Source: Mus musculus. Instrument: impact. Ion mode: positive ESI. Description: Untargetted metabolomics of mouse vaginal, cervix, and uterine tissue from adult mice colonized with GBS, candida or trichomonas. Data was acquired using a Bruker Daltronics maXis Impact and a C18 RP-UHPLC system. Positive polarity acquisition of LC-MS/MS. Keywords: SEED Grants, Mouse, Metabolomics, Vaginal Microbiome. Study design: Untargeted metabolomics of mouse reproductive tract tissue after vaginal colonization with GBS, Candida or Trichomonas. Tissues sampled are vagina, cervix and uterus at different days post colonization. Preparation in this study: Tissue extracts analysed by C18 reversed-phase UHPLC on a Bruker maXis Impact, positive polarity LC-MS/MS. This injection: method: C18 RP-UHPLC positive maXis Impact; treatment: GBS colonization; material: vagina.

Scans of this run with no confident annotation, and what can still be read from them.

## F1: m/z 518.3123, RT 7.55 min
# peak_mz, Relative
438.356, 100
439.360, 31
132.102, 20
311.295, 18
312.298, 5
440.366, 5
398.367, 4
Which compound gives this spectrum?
Likely formula C24H49NO7S ([M+Na]+, ion C24H49NNaO7S+).
Structure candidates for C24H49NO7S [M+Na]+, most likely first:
  CCCCCCCCCCCCCCCCCC(=O)OCCN(CCO)CCOS(=O)(=O)O (in silico), p=0.21
  something else, p=0.79
Fragment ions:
  m/z 132.102 C6H14NO2+
  m/z 311.295 C20H39O2+
  m/z 438.356 C24H49NNaO4+ (SO3 lost)

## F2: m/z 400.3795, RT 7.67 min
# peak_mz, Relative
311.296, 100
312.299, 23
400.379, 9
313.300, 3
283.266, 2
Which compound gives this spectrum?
Tentative composition C24H50NO3+. This scan alone may not settle the call.

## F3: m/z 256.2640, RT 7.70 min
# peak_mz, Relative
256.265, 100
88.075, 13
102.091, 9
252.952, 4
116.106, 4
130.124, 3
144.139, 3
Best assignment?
Likely Palmitamide, CCCCCCCCCCCCCCCC(N)=O or a close isomer (C16H33NO, [M+H]+).
Structure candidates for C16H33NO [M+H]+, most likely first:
  Palmitamide, CCCCCCCCCCCCCCCC(N)=O, p=0.75
  something else, p=0.25
Fragment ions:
  m/z 88.075 C4H10NO+ (C12H24 lost)
  m/z 102.091 C5H12NO+ (C11H22 lost)
  m/z 116.106 C6H14NO+ (C10H20 lost)
  m/z 144.139 C8H18NO+ (C8H16 lost)
  m/z 256.265 C16H34NO+ precursor

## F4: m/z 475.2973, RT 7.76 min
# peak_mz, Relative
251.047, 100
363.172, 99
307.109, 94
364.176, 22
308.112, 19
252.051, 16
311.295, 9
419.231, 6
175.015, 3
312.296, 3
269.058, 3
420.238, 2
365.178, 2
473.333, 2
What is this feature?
Likely formula C28H43O4P ([M+H]+, ion C28H44O4P+).
Structure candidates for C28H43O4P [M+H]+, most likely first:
  bis(2,4-ditert-butylphenyl) hydrogen phosphate, CC(C)(C)c1ccc(OP(=O)(O)Oc2ccc(C(C)(C)C)cc2C(C)(C)C)c(C(C)(C)C)c1, p=0.30
  bis(2,6-ditert-butylphenyl) hydrogen phosphate, CC(C)(C)c1cccc(C(C)(C)C)c1OP(=O)(O)Oc1c(C(C)(C)C)cccc1C(C)(C)C, p=0.07
  CC(C)(C)CC(C)(C)c1ccc(OP(=O)(O)Oc2ccc(C(C)(C)CC(C)(C)C)cc2)cc1, p=0.04
  bis(3,5-ditert-butylphenyl) hydrogen phosphate, CC(C)(C)c1cc(OP(=O)(O)Oc2cc(C(C)(C)C)cc(C(C)(C)C)c2)cc(C(C)(C)C)c1, p=0.03
  something else, p=0.56
Fragment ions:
  m/z 251.047 C12H12O4P+
  m/z 307.109 C16H20O4P+ (C12H24 lost)
  m/z 363.172 C20H28O4P+ (C8H16 lost)

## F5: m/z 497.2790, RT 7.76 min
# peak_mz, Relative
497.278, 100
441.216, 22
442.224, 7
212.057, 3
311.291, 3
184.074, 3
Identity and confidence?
Tentatively Cc1c(C)c(S(=O)(=O)NC(N)=NCCCC(N)C(=O)OC(C)(C)C)c(C)c2c1OC(C)(C)CC2 (C24H40N4O5S, [M+H]+). This scan alone may not settle the call.
Structure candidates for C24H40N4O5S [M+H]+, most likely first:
  Cc1c(C)c(S(=O)(=O)NC(N)=NCCCC(N)C(=O)OC(C)(C)C)c(C)c2c1OC(C)(C)CC2, p=0.53
  something else, p=0.47
Fragment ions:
  m/z 441.216 C20H33N4O5S+ (C4H8 lost)
  m/z 442.224 C20H34N4O5S+•
  m/z 497.278 C24H41N4O5S+ precursor

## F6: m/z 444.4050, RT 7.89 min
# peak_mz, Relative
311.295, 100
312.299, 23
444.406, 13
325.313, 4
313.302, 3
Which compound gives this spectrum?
Tentative composition C26H54NO4+.
Structure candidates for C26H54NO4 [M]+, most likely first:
  CCCCCCCCCCCCCCCCCC(=O)OCC[N+](C)(C)CCOCCO (in silico), p=0.11
  something else, p=0.89
Fragment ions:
  m/z 311.295 C20H39O2+ (C6H15NO2 lost)
  m/z 444.406 C26H54NO4+ precursor

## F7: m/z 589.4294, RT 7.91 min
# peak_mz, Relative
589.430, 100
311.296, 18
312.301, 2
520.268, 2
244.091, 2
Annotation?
Tentative composition C32H61O9+. This scan alone may not settle the call.

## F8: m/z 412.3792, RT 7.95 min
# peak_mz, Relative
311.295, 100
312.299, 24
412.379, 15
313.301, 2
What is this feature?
Tentative composition C25H50NO3+.
Structure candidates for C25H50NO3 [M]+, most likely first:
  2-(4-methylmorpholin-4-ium-4-yl)ethyl octadecanoate, CCCCCCCCCCCCCCCCCC(=O)OCC[N+]1(C)CCOCC1, p=0.24
  something else, p=0.76
Fragment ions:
  m/z 311.295 C20H39O2+ (C5H11NO lost)
  m/z 412.379 C25H50NO3+ precursor

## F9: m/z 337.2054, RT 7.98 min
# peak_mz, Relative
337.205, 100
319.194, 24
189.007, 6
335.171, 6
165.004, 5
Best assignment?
Tentative composition C19H30ClN2O+. This scan alone may not settle the call.
Structure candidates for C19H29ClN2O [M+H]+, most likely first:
  CN1CCN(CC(c2cccc(Cl)c2)C2(O)CCCCC2)CC1, p=0.33
  something else, p=0.67
Fragment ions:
  m/z 319.194 C19H28ClN2+ (H2O lost)
  m/z 337.205 C19H30ClN2O+ precursor

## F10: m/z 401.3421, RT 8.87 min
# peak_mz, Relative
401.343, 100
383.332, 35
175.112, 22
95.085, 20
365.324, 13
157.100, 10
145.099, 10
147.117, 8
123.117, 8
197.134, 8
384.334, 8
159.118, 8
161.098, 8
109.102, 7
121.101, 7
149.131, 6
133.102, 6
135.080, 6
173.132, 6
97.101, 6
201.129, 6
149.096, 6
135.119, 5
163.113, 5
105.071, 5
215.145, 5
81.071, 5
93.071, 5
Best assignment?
Composition C27H45O2+; not identified further.

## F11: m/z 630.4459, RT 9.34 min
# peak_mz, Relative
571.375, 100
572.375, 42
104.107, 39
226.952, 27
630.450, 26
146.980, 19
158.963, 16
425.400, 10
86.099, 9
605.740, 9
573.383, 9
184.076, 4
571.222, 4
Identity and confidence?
Probably LPC 24:0, C32H66NO7P, as [M+Na]+. This scan alone may not settle the call.
Fragment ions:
  m/z 104.107 C5H14NO+
  m/z 184.076 C12H10NO+
  m/z 425.400 C27H53O3+
  m/z 571.375 C29H57NaO7P+ (C3H9N lost)
  m/z 630.450 C32H66NNaO7P+ precursor

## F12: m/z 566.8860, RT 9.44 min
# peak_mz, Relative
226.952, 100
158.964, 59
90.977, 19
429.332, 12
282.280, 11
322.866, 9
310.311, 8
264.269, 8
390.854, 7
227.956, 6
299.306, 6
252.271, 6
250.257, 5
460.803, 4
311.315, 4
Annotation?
Likely inorganic or metal-containing ion.

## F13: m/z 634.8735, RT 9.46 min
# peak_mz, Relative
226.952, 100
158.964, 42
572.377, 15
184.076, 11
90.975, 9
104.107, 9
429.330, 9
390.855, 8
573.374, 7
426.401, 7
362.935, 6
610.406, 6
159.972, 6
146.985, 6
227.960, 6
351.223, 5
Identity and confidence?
Likely inorganic or metal-containing ion. This scan alone may not settle the call.

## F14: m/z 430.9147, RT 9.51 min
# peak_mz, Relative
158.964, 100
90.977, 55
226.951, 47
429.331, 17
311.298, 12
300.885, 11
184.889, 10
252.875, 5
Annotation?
Likely inorganic or metal-containing ion.

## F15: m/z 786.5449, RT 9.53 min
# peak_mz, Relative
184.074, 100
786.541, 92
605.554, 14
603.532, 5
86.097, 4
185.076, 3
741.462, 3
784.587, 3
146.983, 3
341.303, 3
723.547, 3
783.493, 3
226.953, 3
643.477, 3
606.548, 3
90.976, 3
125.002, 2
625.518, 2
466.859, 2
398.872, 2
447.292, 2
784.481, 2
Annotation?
Tentative composition C46H77NO7P+. Another ion of the same compound would help confirm this.
Fragment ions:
  m/z 184.074 C5H15NO4P+
  m/z 605.554 C42H71NO+•
  m/z 786.541 C46H77NO7P+ precursor

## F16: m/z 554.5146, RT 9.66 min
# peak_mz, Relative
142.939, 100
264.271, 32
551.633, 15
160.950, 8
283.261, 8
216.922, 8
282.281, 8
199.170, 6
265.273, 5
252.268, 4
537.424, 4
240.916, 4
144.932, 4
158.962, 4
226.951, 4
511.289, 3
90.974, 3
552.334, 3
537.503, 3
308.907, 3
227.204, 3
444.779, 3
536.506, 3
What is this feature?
Composition C34H68NO4+; not identified further. This scan alone may not settle the call. Some main peaks are unassigned, so the spectrum may be mixed.

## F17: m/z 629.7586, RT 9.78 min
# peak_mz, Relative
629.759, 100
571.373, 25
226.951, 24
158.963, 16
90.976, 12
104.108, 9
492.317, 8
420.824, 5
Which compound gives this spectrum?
Likely inorganic or metal-containing ion. This scan alone may not settle the call.

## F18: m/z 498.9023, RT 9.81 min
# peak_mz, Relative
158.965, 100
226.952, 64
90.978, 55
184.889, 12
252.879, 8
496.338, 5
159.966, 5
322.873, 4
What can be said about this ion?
Probably not a sample metabolite as such: salt cluster ion, C7H3O10F6Na6+.

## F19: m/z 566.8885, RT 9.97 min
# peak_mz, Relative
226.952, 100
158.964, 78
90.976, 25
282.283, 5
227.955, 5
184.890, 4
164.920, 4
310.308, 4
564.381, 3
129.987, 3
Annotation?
Likely inorganic or metal-containing ion.
